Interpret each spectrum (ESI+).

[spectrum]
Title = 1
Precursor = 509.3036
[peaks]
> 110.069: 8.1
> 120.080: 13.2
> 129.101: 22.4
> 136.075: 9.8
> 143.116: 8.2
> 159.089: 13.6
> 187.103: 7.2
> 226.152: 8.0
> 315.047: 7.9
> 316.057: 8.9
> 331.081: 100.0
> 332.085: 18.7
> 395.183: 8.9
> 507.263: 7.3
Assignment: Low-mass fragments fit 136.075 C8H10NO+, 120.080 C8H10N+. RT 268 s.

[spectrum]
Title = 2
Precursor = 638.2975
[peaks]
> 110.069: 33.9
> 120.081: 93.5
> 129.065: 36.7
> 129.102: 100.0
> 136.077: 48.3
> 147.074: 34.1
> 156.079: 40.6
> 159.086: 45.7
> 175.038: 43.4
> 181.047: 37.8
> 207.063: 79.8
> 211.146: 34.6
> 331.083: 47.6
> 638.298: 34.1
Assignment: Low-mass fragments fit 129.065 C5H9N2O2+, 120.081 C8H10N+. RT 269 s.

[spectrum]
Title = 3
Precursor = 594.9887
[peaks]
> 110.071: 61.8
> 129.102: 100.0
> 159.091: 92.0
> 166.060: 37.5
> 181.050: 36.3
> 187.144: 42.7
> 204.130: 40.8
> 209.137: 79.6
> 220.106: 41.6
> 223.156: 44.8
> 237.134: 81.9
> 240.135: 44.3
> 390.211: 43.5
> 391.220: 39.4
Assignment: Low-mass fragments fit 159.091 C10H11N2+. RT 264 s.

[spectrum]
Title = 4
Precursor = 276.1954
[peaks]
> 122.062: 6.9
> 136.075: 5.3 (C8H10NO+)
> 148.075: 7.9 (C9H10NO+)
> 151.072: 5.3
> 174.092: 8.9
> 178.122: 7.7 (C11H16NO+ (C6H10O lost))
> 188.107: 9.4 (C12H14NO+ (C5H12O lost))
> 189.109: 6.9
> 190.121: 18.2
> 202.123: 15.7 (C13H16NO+ (C4H10O lost))
> 203.131: 5.2
> 218.153: 100.0 (C14H20NO+ (C3H6O lost))
> 219.157: 21.3
> 276.193: 5.2 (C17H26NO2+ precursor)
Assignment: Likely formula C17H25NO2 ([M+H]+, ion C17H26NO2+). RT 266 s.

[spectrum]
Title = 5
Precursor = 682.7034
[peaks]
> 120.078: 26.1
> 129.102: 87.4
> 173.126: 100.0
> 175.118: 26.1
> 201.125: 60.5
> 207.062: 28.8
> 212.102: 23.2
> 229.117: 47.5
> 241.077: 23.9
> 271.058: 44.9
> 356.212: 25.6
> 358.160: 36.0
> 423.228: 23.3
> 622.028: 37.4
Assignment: No confident match or formula. RT 267 s.

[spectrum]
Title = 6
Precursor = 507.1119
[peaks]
> 110.069: 4.4
> 129.100: 13.7
> 136.072: 4.6
> 143.116: 13.3
> 158.088: 5.8
> 159.089: 6.8
> 226.155: 5.8
> 255.066: 4.2
> 270.054: 6.0
> 279.170: 4.7
> 316.055: 8.4
> 331.080: 100.0 (C17H15O7+)
> 332.085: 21.1
> 505.298: 4.6
Assignment: Likely formula C23H22O13 ([M+H]+, ion C23H23O13+). Likely class: Flavonoids. RT 268 s.

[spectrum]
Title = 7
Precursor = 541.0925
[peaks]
> 110.075: 9.5
> 120.079: 6.7
> 183.114: 7.6
> 215.137: 7.4
> 271.057: 27.9
> 272.063: 8.6
> 293.042: 100.0
> 294.045: 31.0
> 300.150: 6.7
> 345.026: 7.6
> 455.094: 11.6 (C21H20NaO10+ (C3H2O3 lost))
> 456.094: 8.4
> 497.101: 10.3 (C23H22NaO11+ (CO2 lost))
> 541.092: 31.7 (C24H22NaO13+ precursor)
Assignment: [M+Na]+ of C24H22O13; a weak lead is Malonylgenistin, O=C(O)CC(=O)OCC1OC(Oc2cc(O)c3c(=O)c(-c4ccc(O)cc4)coc3c2)C(O)C(O)C1O or something close to it. RT 274 s.
Chance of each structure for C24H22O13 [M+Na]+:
- Malonylgenistin, O=C(O)CC(=O)OCC1OC(Oc2cc(O)c3c(=O)c(-c4ccc(O)cc4)coc3c2)C(O)C(O)C1O 22%
- O=C(O)CC(=O)OCC1OC(Oc2cc(O)c3c(=O)cc(-c4ccc(O)cc4)oc3c2)C(O)C(O)C1O 16%
- not listed 62%

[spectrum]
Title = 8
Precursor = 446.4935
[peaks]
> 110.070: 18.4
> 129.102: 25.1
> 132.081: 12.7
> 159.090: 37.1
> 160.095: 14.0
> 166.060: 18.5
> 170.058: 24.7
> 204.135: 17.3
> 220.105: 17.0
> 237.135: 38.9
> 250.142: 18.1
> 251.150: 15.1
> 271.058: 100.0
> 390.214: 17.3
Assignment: Low-mass fragments fit 132.081 C9H10N+. RT 266 s.

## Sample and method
MS platform: maXis
Preparation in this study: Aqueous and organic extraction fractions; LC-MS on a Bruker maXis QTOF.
Sample metadata: run type: pooled QC
Project: Mouse dataset
MassIVE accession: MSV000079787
